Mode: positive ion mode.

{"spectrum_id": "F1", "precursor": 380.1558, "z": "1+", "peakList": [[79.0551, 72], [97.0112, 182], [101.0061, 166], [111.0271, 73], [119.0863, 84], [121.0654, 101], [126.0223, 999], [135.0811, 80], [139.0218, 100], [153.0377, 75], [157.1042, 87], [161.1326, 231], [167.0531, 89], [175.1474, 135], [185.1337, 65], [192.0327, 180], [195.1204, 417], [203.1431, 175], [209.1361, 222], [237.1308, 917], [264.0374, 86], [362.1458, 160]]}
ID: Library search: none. No confident formula. Losses from the precursor: H2O to 362.1458. Small ions: 161.1326 C12H17+, 135.0811 C9H11O+, 121.0654 C8H9O+, 119.0863 C9H11+. tR 278 s.

{"spectrum_id": "F2", "precursor": 248.1280, "z": "1+", "peakList": [[105.0703, 349, "C8H9+"], [116.0709, 999, "C5H10NO2+"], [202.1227, 136, "C13H16NO+ (CH2O2 lost)"], [231.1421, 40], [248.1280, 290, "C14H18NO3+ precursor"]]}
ID: Tentatively 1-(3-phenylpropanoyl)pyrrolidine-2-carboxylic acid, O=C(O)C1CCCN1C(=O)CCc1ccccc1 (C14H17NO3, [M+H]+). Class: Carboxylic acids and derivatives. Estimated probability 0.59. tR 248 s.
Structure candidates for C14H17NO3 [M+H]+, most likely first: 0.59 1-(3-phenylpropanoyl)pyrrolidine-2-carboxylic acid, O=C(O)C1CCCN1C(=O)CCc1ccccc1; 0.41 not listed

{"spectrum_id": "F3", "precursor": 409.3309, "z": "1+", "peakList": [[83.0861, 139, "C6H11+"], [85.1018, 708, "C6H13+"], [95.0860, 163, "C7H11+"], [109.1015, 99, "C8H13+"], [121.1015, 104], [151.0754, 940, "C9H11O2+"], [163.0757, 317, "C10H11O2+"], [165.0911, 999, "C10H13O2+"], [177.0911, 624, "C11H13O2+"], [179.1065, 321, "C11H15O2+"], [191.1066, 375, "C12H15O2+"], [193.1228, 130, "C12H17O2+"], [201.1273, 143, "C14H17O+"], [205.1225, 156, "C13H17O2+"], [207.1379, 108, "C13H19O2+"], [215.1432, 102, "C15H19O+"], [219.1388, 105, "C14H19O2+"], [229.1584, 173], [233.1543, 135], [247.1697, 117], [251.1639, 126, "C15H23O3+"], [409.3328, 254, "C25H45O4+ precursor"]]}
ID: Tentative composition C25H45O4+. The call may need more than this one scan. Estimated probability 0.67. tR 477 s.

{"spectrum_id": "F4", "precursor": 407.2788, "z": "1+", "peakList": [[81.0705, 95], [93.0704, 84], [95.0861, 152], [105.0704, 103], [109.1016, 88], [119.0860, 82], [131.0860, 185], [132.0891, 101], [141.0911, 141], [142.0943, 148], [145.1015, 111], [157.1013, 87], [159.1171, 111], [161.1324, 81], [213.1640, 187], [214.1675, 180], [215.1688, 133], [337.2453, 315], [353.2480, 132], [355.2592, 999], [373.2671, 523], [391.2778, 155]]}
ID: Ion formula C24H39O5+; adduct and structure open. This ion alone may not settle the call. Some main peaks are unassigned, so the spectrum may be mixed. tR 306 s.

{"spectrum_id": "F5", "precursor": 618.2375, "z": "1+", "peakList": [[106.1220, 32], [135.8486, 33], [148.0040, 999], [302.8004, 37], [337.2536, 36], [359.2353, 98], [395.2556, 703], [413.2677, 46, "C24H38NaO4+"], [447.9774, 37], [484.2492, 489], [502.2597, 427], [520.2711, 733, "C26H43NNaO6S+ (H2O4S lost)"], [538.2801, 212]]}
ID: Tentatively 3-Sulfocholyltaurine, CC(CCC(=O)NCCS(=O)(=O)O)C1CCC2C3C(O)CC4CC(OS(=O)(=O)O)CCC4(C)C3CC(O)C12C or a related isomer (C26H45NO10S2, [M+Na]+). Class: Steroids and steroid derivatives. Estimated probability 0.52. tR 309 s.
Structure candidates for C26H45NO10S2 [M+Na]+, most likely first: 0.14 3-Sulfocholyltaurine, CC(CCC(=O)NCCS(=O)(=O)O)C1CCC2C3C(O)CC4CC(OS(=O)(=O)O)CCC4(C)C3CC(O)C12C; 0.09 CC(CCC(=O)NCCS(=O)(=O)O)C1CCC2C3C(OS(=O)(=O)O)CC4CC(O)CCC4(C)C3CC(O)C12C; 0.07 CC(CCC(=O)NCCS(=O)(=O)O)C1CCC2C3C(OS(=O)(=O)O)C(O)C4CC(O)CCC4(C)C3CCC12C; 0.70 not listed

{"spectrum_id": "F6", "precursor": 528.2629, "z": "1+", "peakList": [[95.0860, 90, "C7H11+"], [107.0861, 81, "C8H11+"], [126.0223, 999, "C2H8NO3S+"], [143.0857, 89, "C11H11+"], [159.1168, 89, "C12H15+"], [196.0270, 78, "C5H10NO5S+"], [208.0643, 210, "C7H14NO4S+"], [211.1481, 88, "C16H19+"], [303.2116, 157, "C23H27+"], [321.2214, 344, "C23H29O+"], [331.2040, 188], [339.2289, 166], [349.2162, 327, "C24H29O2+"], [367.2275, 250, "C24H31O3+"], [385.2374, 100, "C24H33O4+"], [446.2364, 142, "C25H36NO4S+ (CH6O4 lost)"], [464.2483, 158, "C25H38NO5S+ (CH2O2 + H2O lost)"], [474.2338, 198], [482.2581, 98, "C25H40NO6S+ (CH2O2 lost)"], [492.2422, 221, "C26H38NO6S+ (2 H2O lost)"], [510.2519, 245, "C26H40NO7S+ (H2O lost)"], [528.2559, 187]]}
ID: Likely formula C26H41NO8S ([M+H]+, ion C26H42NO8S+). Class: Steroids and steroid derivatives. Estimated probability 0.75. tR 273 s.

{"spectrum_id": "F7", "precursor": 431.3154, "z": "1+", "peakList": [[81.0708, 208, "C6H9+"], [95.0861, 579, "C7H11+"], [109.1020, 176, "C8H13+"], [119.0862, 152, "C9H11+"], [131.0863, 170, "C10H11+"], [141.0915, 283, "C8H13O2+"], [145.1017, 197, "C11H13+"], [147.1172, 159, "C11H15+"], [157.1022, 172, "C12H13+"], [159.1172, 265, "C12H15+"], [171.1172, 155, "C13H15+"], [173.1332, 208, "C13H17+"], [209.1335, 156, "C16H17+"], [211.1484, 437, "C16H19+"], [221.1545, 208, "C14H21O2+"], [253.1952, 457, "C19H25+"], [255.2101, 280], [270.1984, 215, "C19H26O+•"], [271.2065, 203, "C19H27O+"], [377.2840, 144, "C27H37O+ (3 H2O lost)"], [395.2942, 999], [413.3053, 579, "C27H41O3+ (H2O lost)"]]}
ID: Ion formula C27H43O4+; adduct and structure open. Class: Steroids and steroid derivatives. Estimated probability 0.99. tR 273 s.

{"spectrum_id": "F8", "precursor": 469.3282, "z": "1+", "peakList": [[425.3392, 999, "C27H46NaO2+ (CO2 lost)"], [443.3499, 503], [469.3287, 825, "C28H46NaO4+ precursor"]]}
ID: Tentative composition C28H46NaO4+. Estimated probability 0.50. tR 427 s.

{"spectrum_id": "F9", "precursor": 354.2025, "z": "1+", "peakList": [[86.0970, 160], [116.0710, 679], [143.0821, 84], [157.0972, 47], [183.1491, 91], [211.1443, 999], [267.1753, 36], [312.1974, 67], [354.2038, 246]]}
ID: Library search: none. Ranked ion formulas (unconfirmed): C17H28N3O5+ 0.86. Top candidate: [M+H]+ of C17H27N3O5. If C17H28N3O5+: fragment formulas: 211.1443 C11H19N2O2+, 183.1491 C10H19N2O+, 157.0972 C7H13N2O2+, 143.0821 C6H11N2O2+, 116.0710 C5H10NO2+, 86.0970 C5H12N+. tR 258 s.

{"spectrum_id": "F10", "precursor": 548.2884, "z": "1+", "peakList": [[126.0222, 969, "C2H8NO3S+"], [199.1493, 139, "C15H19+"], [222.0797, 232, "C8H16NO4S+"], [225.1650, 118, "C17H21+"], [227.1802, 123, "C17H23+"], [248.0953, 172, "C10H18NO4S+"], [253.1959, 145, "C19H25+"], [281.2259, 214], [291.2114, 163, "C22H27+"], [305.2263, 125, "C23H29+"], [309.2212, 195], [323.2359, 265], [333.2213, 197, "C24H29O+"], [351.2324, 478, "C24H31O2+"], [369.2448, 126], [434.2353, 305], [448.2520, 450, "C25H38NO4S+"], [450.2687, 442, "C25H40NO4S+ (CH6O5 lost)"], [458.2360, 241, "C26H36NO4S+ (H10O5 lost)"], [476.2469, 999, "C26H38NO5S+ (H8O4 lost)"], [494.2569, 593], [512.2673, 318]]}
ID: Likely formula C26H45NO9S ([M+H]+, ion C26H46NO9S+). Estimated probability 0.85. tR 264 s.

{"spectrum_id": "F11", "precursor": 596.2557, "z": "1+", "peakList": [[81.0704, 54, "C6H9+"], [121.1017, 56], [126.0222, 999, "C2H8NO3S+"], [133.1018, 56, "C10H13+"], [145.1017, 64, "C11H13+"], [147.1168, 125, "C11H15+"], [159.1172, 176, "C12H15+"], [161.1329, 191, "C12H17+"], [163.1116, 55, "C11H15O+"], [173.1328, 78, "C13H17+"], [175.1484, 68, "C13H19+"], [177.1278, 56, "C12H17O+"], [185.1331, 62, "C14H17+"], [199.1488, 157, "C15H19+"], [208.0639, 135, "C7H14NO4S+"], [211.1477, 60], [213.1635, 86, "C16H21+"], [319.2419, 280, "C24H31+"], [337.2526, 559, "C24H33O+"], [355.2637, 159, "C24H35O2+"], [462.2676, 868], [480.2783, 527]]}
ID: Tentatively 3-Sulfocholyltaurine, CC(CCC(=O)NCCS(=O)(=O)O)C1CCC2C3C(O)CC4CC(OS(=O)(=O)O)CCC4(C)C3CC(O)C12C or a related isomer (C26H45NO10S2, [M+H]+). Class: Steroids and steroid derivatives. Estimated probability 0.52. tR 283 s.
Structure candidates for C26H45NO10S2 [M+H]+, most likely first: 0.31 3-Sulfocholyltaurine, CC(CCC(=O)NCCS(=O)(=O)O)C1CCC2C3C(O)CC4CC(OS(=O)(=O)O)CCC4(C)C3CC(O)C12C; 0.12 CC(CCC(=O)NCCS(=O)(=O)O)C1CCC2C3C(OS(=O)(=O)O)CC4CC(O)CCC4(C)C3CC(O)C12C; 0.04 CC(CCC(=O)NCCS(=O)(=O)O)C1CCC2C3C(OS(=O)(=O)O)C(O)C4CC(O)CCC4(C)C3CCC12C; 0.53 not listed

{"spectrum_id": "F12", "precursor": 445.3676, "z": "1+", "peakList": [[81.0706, 70, "C6H9+"], [83.0862, 93, "C6H11+"], [91.0581, 54], [93.0703, 34], [95.0861, 71, "C7H11+"], [97.1018, 81, "C7H13+"], [109.1016, 45, "C8H13+"], [111.1172, 70, "C8H15+"], [123.0807, 36], [135.0803, 40], [139.0755, 112, "C8H11O2+"], [151.0756, 67, "C9H11O2+"], [153.0913, 149, "C9H13O2+"], [165.0912, 72, "C10H13O2+"], [179.0704, 999, "C10H11O3+"], [203.1072, 36], [359.0283, 105], [445.3680, 972, "C29H49O3+ precursor"]]}
ID: Likely formula C29H48O3 ([M+H]+, ion C29H49O3+). Estimated probability 0.82. tR 542 s.
Structure candidates for C29H48O3 [M+H]+, most likely first: 0.27 Cc1c(C)c2c(c(C)c1O)C(=O)CC(C)(CCCC(C)CCCC(C)CCCC(C)C)O2; 0.11 CC(=CC(=O)c1c(C)c(O)c(C)c(C)c1O)CCCC(C)CCCC(C)CCCC(C)C; 0.06 Cc1c(C)c2c(c(C)c1O)CC(=O)C(C)(CCCC(C)CCCC(C)CCCC(C)C)O2; 0.04 Cc1c(C)c2c(c(C=O)c1O)CCC(C)(CCCC(C)CCCC(C)CCCC(C)C)O2; 0.04 Cc1c(O)c(C=O)c(C)c2c1CCC(C)(CCCC(C)CCCC(C)CCCC(C)C)O2; 0.48 not listed

{"spectrum_id": "F13", "precursor": 613.2820, "z": "1+", "peakList": [[126.0224, 170, "C2H8NO3S+"], [199.1481, 44, "C15H19+"], [208.0636, 66], [209.1324, 96], [227.1430, 90, "C16H19O+"], [227.1796, 56, "C17H23+"], [319.2416, 187, "C16H35N2O2S+"], [337.2526, 373], [462.2676, 999], [480.2778, 308], [498.2875, 183], [516.2974, 90]]}
ID: Ion formula C26H49N2O10S2+; adduct and structure open. Class: Steroids and steroid derivatives. Estimated probability 0.97. tR 305 s.

{"spectrum_id": "F14", "precursor": 379.2477, "z": "1+", "peakList": [[95.0860, 48, "C7H11+"], [117.0373, 72], [133.1016, 45, "C10H13+"], [169.1009, 138, "C13H13+"], [171.1173, 50, "C13H15+"], [183.1165, 49, "C14H15+"], [197.1328, 74, "C15H17+"], [217.1223, 65, "C14H17O2+"], [243.1379, 321], [251.1396, 49], [251.1795, 999, "C19H23+"], [257.1532, 63], [269.1542, 79], [269.1897, 148], [279.2113, 76, "C21H27+"], [281.2243, 93], [287.2014, 52, "C19H27O2+ (C3H8O3 lost)"], [297.1464, 65], [297.2208, 104], [325.2165, 325, "C22H29O2+ (3 H2O lost)"], [343.2253, 126], [361.2370, 45]]}
ID: Likely formula C22H34O5 ([M+H]+, ion C22H35O5+). Class: Steroids and steroid derivatives. Estimated probability 0.70. tR 272 s.

{"spectrum_id": "F15", "precursor": 532.2937, "z": "1+", "peakList": [[95.0865, 81, "C7H11+"], [105.0707, 80, "C8H9+"], [121.1019, 106], [126.0222, 999, "C2H8NO3S+"], [139.1122, 77, "C9H15O+"], [145.1017, 82, "C11H13+"], [173.1328, 83, "C13H17+"], [196.0287, 79, "C5H10NO5S+"], [199.1488, 88, "C15H19+"], [208.0639, 376, "C7H14NO4S+"], [211.1485, 158, "C16H19+"], [215.1441, 87, "C15H19O+"], [233.1550, 125, "C15H21O2+"], [253.1964, 84, "C19H25+"], [293.2280, 101], [317.2278, 115, "C24H29+"], [335.2369, 607, "C24H31O+"], [353.2459, 236], [358.1689, 235, "C17H28NO5S+"], [460.2521, 360, "C26H38NO4S+ (H8O4 lost)"], [478.2630, 542, "C26H40NO5S+ (3 H2O lost)"], [496.2720, 249]]}
ID: Likely formula C26H45NO8S ([M+H]+, ion C26H46NO8S+). Class: Steroids and steroid derivatives. Estimated probability 0.89. tR 256 s.
Structure candidates for C26H45NO8S [M+H]+, most likely first: 0.04 CC(CCC(=O)NCCS(=O)(=O)O)C1CCC2(O)C3C(O)CC4CC(O)CC(O)C4(C)C3CCC12C; 0.03 CC(CCC(=O)NCCS(=O)(=O)O)C1CCC2C3C(O)C(O)C4CC(O)CCC4(C)C3CC(O)C12C (in silico); 0.03 CC(CCC(=O)NCCS(=O)(=O)O)C1C(O)CC2C3C(O)C(O)C4CC(O)CCC4(C)C3CCC21C (in silico); 0.90 not listed

{"spectrum_id": "F16", "precursor": 594.2399, "z": "1+", "peakList": [[95.0863, 39], [121.1013, 41], [126.0222, 494, "C2H8NO3S+"], [159.1165, 41, "C12H15+"], [183.1172, 38], [199.1482, 72, "C15H19+"], [208.0638, 320, "C7H14NO4S+"], [209.1330, 89, "C16H17+"], [225.1641, 44, "C17H21+"], [227.1427, 117, "C16H19O+"], [229.1591, 47, "C16H21O+"], [235.1480, 145, "C18H19+"], [253.1585, 135, "C18H21O+"], [317.2265, 219, "C24H29+"], [335.2372, 999, "C24H31O+"], [352.1584, 37], [353.2475, 162, "C24H33O2+"], [378.1732, 48, "C20H28NO4S+"], [460.2511, 627, "C23H40O7S+•"], [478.2625, 892], [496.2720, 63], [514.2842, 60, "C26H44NO7S+ (SO3 lost)"]]}
ID: Likely formula C26H43NO10S2 ([M+H]+, ion C26H44NO10S2+). Class: Steroids and steroid derivatives. Estimated probability 0.82. tR 298 s.
Structure candidates for C26H43NO10S2 [M+H]+, most likely first: 0.10 CC(CCC(=O)NCCS(=O)(=O)O)C1CCC2C3C(OS(=O)(=O)O)CC4CC(=O)CCC4(C)C3CC(O)C12C (in silico); 0.04 CC(CCC(=O)NCCS(=O)(=O)O)C1CCC2C3C(=O)CC4CC(OS(=O)(=O)O)CCC4(C)C3CC(O)C12C (in silico); 0.03 CC(CCC(=O)NCCS(=O)(=O)O)C1CCC2C3C(O)CC4CC(=O)CCC4(C)C3CC(OS(=O)(=O)O)C12C (in silico); 0.83 not listed

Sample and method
Species: Mus musculus
Instrument: Q Exactive
Sample: material: feces; method: C18 reverse phase, ESI positive, Q Exactive, microflow; time: day 8; extract: methanol-water (4:1); health: healthy; diet phase: returned to normal diet; treatment: iron-supplemented diet (0.6% Fe)
Data set: 09182020 Mouse diet study microflow
Tags: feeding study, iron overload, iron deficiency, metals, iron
